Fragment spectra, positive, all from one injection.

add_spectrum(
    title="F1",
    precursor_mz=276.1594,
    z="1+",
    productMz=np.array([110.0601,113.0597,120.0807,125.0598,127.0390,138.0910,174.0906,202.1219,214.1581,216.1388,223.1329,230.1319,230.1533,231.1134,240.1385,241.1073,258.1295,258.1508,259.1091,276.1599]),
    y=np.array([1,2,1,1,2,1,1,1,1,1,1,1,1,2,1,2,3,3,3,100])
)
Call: Tentative composition C16H22NO3+. Eluted at 168 s.

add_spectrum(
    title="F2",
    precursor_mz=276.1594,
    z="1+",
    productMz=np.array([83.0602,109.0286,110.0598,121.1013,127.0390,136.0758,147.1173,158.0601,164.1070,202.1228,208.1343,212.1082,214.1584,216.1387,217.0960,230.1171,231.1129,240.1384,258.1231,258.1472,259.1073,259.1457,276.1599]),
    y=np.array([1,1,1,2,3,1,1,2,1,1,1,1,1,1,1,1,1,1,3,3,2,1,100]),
    ann=["","C6H5O2+","C6H8NO+","","C6H7O3+","C8H10NO+","C11H15+","C10H8NO+","C10H14NO+","C13H16NO+ (loss of C3H6O2)","","","C15H20N+ (loss of CH2O3)","C14H18NO+ (loss of C2H4O2)","","C14H16NO2+ (loss of C2H6O)","","C16H18NO+ (loss of 2 H2O)","","","","","C16H22NO3+ (precursor)"]
)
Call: Tentative composition C16H22NO3+. Estimated probability 0.68. Eluted at 148 s.
Chance of each structure for C16H21NO3 [M+H]+: 0.17 Annotine, CC12CC34C5CCCN3CC=CC4(O)C1CC5OC2=O; 0.83 something else

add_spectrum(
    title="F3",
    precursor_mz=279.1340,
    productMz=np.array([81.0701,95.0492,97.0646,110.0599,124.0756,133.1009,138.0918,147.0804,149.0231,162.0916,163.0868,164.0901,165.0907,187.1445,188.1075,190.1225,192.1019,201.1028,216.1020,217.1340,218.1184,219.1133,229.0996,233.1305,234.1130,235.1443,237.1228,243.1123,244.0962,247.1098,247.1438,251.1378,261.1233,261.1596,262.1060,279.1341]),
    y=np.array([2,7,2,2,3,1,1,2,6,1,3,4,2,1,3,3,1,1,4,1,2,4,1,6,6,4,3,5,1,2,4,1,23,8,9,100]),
    ann=["C6H9+","C6H7O+","C6H9O+","C6H8NO+","C7H10NO+","","C8H12NO+","C10H11O+","C8H5O3+","C10H12NO+","C9H11N2O+","","","","C12H14NO+ (loss of C2H5NO3)","C12H16NO+ (loss of C2H3NO3)","C11H14NO2+ (loss of C3H5NO2)","C12H13N2O+ (loss of C2H6O3)","C13H14NO2+ (loss of CH5NO2)","C13H17N2O+ (loss of CH2O3)","C13H16NO2+ (loss of CH3NO2)","C12H15N2O2+ (loss of C2H4O2)","","","C13H16NO3+ (loss of CH3NO)","C13H19N2O2+ (loss of CO2)","C12H17N2O3+ (loss of C2H2O)","C14H15N2O2+ (loss of 2 H2O)","C14H14NO3+ (loss of H2O + NH3)","","","C13H19N2O3+ (loss of CO)","C14H17N2O3+ (loss of H2O)","","","C14H19N2O4+ (precursor)"]
)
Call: Tentative composition C14H19N2O4+. Estimated probability 0.90. Eluted at 180 s.

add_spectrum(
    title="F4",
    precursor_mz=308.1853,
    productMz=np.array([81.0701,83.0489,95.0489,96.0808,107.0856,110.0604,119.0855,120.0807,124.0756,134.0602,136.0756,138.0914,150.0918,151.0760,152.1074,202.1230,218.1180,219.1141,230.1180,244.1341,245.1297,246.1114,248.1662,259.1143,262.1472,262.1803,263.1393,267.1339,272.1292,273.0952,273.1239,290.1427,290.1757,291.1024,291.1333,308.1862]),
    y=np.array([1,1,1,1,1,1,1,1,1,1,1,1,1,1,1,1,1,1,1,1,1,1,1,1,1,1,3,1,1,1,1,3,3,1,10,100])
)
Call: Tentative composition C17H26NO4+. Eluted at 179 s.

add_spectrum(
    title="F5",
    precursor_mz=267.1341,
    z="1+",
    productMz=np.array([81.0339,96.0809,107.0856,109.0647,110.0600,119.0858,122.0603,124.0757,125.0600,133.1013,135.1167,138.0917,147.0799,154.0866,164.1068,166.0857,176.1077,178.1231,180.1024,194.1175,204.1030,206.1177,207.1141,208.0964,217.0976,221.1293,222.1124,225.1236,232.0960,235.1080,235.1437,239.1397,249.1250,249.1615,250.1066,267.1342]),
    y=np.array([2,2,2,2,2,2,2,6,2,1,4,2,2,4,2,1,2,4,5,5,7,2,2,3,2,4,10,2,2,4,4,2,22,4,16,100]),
    ann=["C5H5O+","C6H10N+","C8H11+","C7H9O+","C6H8NO+","C9H11+","C7H8NO+","C7H10NO+","C7H9O2+","","C10H15+","C8H12NO+","C10H11O+","C8H12NO2+","C10H14NO+","C9H12NO2+","C11H14NO+ (loss of C2H5NO3)","C11H16NO+ (loss of C2H3NO3)","C10H14NO2+ (loss of C3H5NO2)","C11H16NO2+ (loss of C2H3NO2)","","C12H16NO2+ (loss of CH3NO2)","","C11H14NO3+ (loss of C2H5NO)","C12H13N2O2+ (loss of CH6O2)","C12H17N2O2+ (loss of CH2O2)","C12H16NO3+ (loss of CH3NO)","C11H17N2O3+ (loss of C2H2O)","C13H14NO3+ (loss of H2O + NH3)","C12H15N2O3+ (loss of CH4O)","","C12H19N2O3+ (loss of CO)","","","C13H16NO4+ (loss of NH3)","C13H19N2O4+ (precursor)"]
)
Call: The ion is C13H19N2O4+. Estimated probability 0.99. Eluted at 162 s.

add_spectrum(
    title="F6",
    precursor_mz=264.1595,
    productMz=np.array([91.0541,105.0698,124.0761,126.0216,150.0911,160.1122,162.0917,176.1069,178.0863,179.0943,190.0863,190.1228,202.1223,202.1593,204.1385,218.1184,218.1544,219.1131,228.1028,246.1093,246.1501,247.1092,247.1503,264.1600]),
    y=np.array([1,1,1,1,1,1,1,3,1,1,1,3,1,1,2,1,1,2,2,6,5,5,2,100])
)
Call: Ion C15H22NO3+, likely [M+H]+ of C15H21NO3; structure open. Eluted at 159 s.

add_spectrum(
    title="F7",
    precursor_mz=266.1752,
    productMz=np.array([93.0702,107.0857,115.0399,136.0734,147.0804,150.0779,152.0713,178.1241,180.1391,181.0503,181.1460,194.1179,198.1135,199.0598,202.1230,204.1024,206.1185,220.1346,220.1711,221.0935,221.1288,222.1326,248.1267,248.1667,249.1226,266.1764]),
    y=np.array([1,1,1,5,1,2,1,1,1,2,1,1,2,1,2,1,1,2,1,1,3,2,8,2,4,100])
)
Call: Ion C15H24NO3+, likely [M+H]+ of C15H23NO3; structure open. Eluted at 154 s.

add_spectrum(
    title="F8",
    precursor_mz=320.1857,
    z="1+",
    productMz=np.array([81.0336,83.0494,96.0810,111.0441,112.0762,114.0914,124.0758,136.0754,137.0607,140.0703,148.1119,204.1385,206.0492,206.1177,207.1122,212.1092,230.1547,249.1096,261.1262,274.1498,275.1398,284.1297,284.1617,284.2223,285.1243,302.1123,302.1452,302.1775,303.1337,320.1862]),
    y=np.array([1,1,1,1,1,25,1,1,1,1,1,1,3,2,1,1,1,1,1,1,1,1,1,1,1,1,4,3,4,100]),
    ann=["","","","","","C6H12NO+","C7H10NO+","","","","","","","C12H16NO2+","","","","","","","","","","","","","","","","C18H26NO4+ (precursor)"]
)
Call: The ion is C18H26NO4+. This scan alone may not settle the call. Estimated probability 0.97. Eluted at 160 s.

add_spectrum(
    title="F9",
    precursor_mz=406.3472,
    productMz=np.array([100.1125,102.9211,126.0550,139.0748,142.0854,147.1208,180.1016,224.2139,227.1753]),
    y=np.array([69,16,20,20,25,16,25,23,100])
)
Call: Small ions: 126.0550 C6H8NO2+, 100.1125 C6H14N+. Eluted at 176 s.

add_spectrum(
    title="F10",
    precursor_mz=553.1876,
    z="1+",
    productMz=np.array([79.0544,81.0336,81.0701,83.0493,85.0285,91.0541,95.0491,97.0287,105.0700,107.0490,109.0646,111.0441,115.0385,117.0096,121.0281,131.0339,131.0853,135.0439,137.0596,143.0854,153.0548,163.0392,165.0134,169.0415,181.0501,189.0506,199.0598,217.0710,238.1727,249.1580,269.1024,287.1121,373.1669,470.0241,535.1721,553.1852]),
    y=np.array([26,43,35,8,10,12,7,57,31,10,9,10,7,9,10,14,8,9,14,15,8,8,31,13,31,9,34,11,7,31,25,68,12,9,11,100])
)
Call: Ranked ion formulas (unconfirmed): C21H33N2O15+, score 0.63. Under C21H33N2O15+: fragment formulas: 287.1121 C13H19O7+, 269.1024 C13H17O6+, 217.0710 C9H13O6+, 199.0598 C9H11O5+, 189.0506 C6H9N2O5+, 181.0501 C9H9O4+, 165.0134 C3H5N2O6+, 163.0392 C9H7O3+, 153.0548 C8H9O3+, 143.0854 C11H11+, 137.0596 C8H9O2+, 135.0439 C8H7O2+, 131.0853 C10H11+, 131.0339 C5H7O4+, 121.0281 C7H5O2+, 115.0385 C5H7O3+, 111.0441 C6H7O2+, 109.0646 C7H9O+, 107.0490 C7H7O+, 105.0700 C8H9+, 97.0287 C5H5O2+, 95.0491 C6H7O+, 91.0541 C7H7+, 85.0285 C4H5O2+, 83.0493 C5H7O+, 81.0701 C6H9+, 81.0336 C5H5O+, 79.0544 C6H7+. Eluted at 170 s.

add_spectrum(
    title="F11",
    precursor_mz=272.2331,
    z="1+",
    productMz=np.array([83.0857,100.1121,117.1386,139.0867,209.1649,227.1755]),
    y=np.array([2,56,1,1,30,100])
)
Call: Precursor loses C2H7N to 227.1755. Ranked ion formulas (unconfirmed): C14H30N3O2+, score 0.85. The first would be C14H29N3O2 as [M+H]+. Under C14H30N3O2+: fragment formulas: 227.1755 C12H23N2O2+, 209.1649 C12H21N2O+, 100.1121 C6H14N+. Eluted at 173 s.

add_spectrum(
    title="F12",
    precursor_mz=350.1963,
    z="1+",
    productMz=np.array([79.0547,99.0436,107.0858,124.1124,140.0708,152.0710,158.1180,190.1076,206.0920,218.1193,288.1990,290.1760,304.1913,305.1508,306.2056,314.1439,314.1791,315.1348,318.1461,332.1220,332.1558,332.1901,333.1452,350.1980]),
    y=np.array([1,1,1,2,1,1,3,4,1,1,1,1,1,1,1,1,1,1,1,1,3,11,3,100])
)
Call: Small ions: 158.1180 C8H16NO2+, 152.0710 C8H10NO2+, 140.0708 C7H10NO2+, 124.1124 C8H14N+, 79.0547 C6H7+. Eluted at 177 s.

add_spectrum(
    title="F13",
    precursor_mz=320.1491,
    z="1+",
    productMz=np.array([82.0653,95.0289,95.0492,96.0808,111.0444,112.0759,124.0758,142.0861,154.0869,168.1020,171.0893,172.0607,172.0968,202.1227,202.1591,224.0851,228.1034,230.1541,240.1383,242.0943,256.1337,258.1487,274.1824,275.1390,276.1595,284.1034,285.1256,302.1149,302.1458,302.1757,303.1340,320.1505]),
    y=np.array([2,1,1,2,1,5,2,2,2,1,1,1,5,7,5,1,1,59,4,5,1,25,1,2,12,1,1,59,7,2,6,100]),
    ann=["","","","","","C6H10NO+","","","","","","","C8H14NO3+","C13H16NO+","C14H20N+","","","C15H20NO+ (loss of C2H2O4)","C16H18NO+ (loss of CH4O4)","","","C16H20NO2+ (loss of CH2O3)","","","C16H22NO3+ (loss of CO2)","","","C17H18O5+•","","","","C17H22NO5+ (precursor)"]
)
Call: Tentative composition C17H22NO5+. Estimated probability 0.88. Eluted at 173 s.

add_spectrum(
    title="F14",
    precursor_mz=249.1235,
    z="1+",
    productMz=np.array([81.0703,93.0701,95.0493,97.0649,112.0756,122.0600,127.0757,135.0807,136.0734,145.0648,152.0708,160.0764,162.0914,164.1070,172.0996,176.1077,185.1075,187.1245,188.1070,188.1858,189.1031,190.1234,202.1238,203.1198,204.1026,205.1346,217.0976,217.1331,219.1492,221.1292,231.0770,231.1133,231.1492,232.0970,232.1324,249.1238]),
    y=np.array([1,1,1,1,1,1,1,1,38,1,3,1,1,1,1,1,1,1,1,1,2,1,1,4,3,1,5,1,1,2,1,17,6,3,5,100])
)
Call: Tentative composition C13H17N2O3+. Eluted at 160 s.

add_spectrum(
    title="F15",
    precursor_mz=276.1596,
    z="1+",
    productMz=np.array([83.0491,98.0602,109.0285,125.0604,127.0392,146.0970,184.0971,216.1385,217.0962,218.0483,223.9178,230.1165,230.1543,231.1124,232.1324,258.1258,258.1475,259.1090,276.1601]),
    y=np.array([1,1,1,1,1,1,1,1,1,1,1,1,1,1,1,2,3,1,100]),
    ann=["C5H7O+","C5H8NO+","C6H5O2+","C7H9O2+","C6H7O3+","C10H12N+","C9H14NO3+ (loss of C7H8)","C14H18NO+ (loss of C2H4O2)","","","","C14H16NO2+ (loss of C2H6O)","C15H20NO+ (loss of CH2O2)","","C14H18NO2+ (loss of C2H4O)","C16H18O3+•","","","C16H22NO3+ (precursor)"]
)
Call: The ion is C16H22NO3+. Estimated probability 0.93. Eluted at 155 s.
Chance of each structure for C16H21NO3 [M+H]+: 0.32 Annotine, CC12CC34C5CCCN3CC=CC4(O)C1CC5OC2=O; 0.03 ethyl 4-oxo-1-(2-phenylethyl)piperidine-3-carboxylate, CCOC(=O)C1CN(CCc2ccccc2)CCC1=O; 0.65 something else

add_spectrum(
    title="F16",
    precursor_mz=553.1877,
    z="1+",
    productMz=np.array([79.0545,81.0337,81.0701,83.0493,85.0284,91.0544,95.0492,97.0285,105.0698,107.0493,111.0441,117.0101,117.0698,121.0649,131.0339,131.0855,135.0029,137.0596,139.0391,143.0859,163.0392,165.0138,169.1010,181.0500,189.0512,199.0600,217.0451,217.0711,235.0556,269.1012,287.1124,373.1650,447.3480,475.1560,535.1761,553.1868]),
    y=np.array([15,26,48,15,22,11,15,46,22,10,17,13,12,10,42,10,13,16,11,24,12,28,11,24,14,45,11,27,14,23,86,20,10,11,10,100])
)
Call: Precursor loses H2O to 535.1761. Ranked ion formulas (unconfirmed): C21H33N2O15+, score 0.78. The first would be C21H32N2O15 as [M+H]+. Under C21H33N2O15+: main product ions: 535.1761 C21H31N2O14+, 475.1560 C19H27N2O12+, 287.1124 C13H19O7+, 269.1012 C13H17O6+, 235.0556 C7H11N2O7+, 217.0711 C9H13O6+, 217.0451 C7H9N2O6+, 199.0600 C9H11O5+, 189.0512 C6H9N2O5+, 181.0500 C9H9O4+, 169.1010 C13H13+, 165.0138 C3H5N2O6+, 163.0392 C9H7O3+, 143.0859 C11H11+, 139.0391 C7H7O3+, 137.0596 C8H9O2+, 135.0029 C2H3N2O5+, 131.0855 C10H11+, 131.0339 C5H7O4+, 121.0649 C8H9O+, 117.0698 C9H9+, 111.0441 C6H7O2+, 107.0493 C7H7O+, 105.0698 C8H9+, 97.0285 C5H5O2+, 95.0492 C6H7O+, 91.0544 C7H7+, 85.0284 C4H5O2+, 83.0493 C5H7O+, 81.0701 C6H9+, 81.0337 C5H5O+, 79.0545 C6H7+. Eluted at 163 s.

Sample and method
Source given for the study: environmental samples
Acquired on: Q Exactive
Method: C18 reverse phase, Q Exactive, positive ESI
Extract: solid phase extraction (PPL), methanol
Material: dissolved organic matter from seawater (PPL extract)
Project: Lab ETNP 2017 and 2018
